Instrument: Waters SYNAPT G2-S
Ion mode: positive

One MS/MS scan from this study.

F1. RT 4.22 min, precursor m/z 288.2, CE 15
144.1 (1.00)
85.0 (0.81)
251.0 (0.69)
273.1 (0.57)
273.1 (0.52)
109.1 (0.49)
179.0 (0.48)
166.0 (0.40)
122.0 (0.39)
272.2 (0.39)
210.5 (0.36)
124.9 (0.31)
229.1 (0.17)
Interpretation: The ion is C15H30NO4+. A better scan would help confirm this.
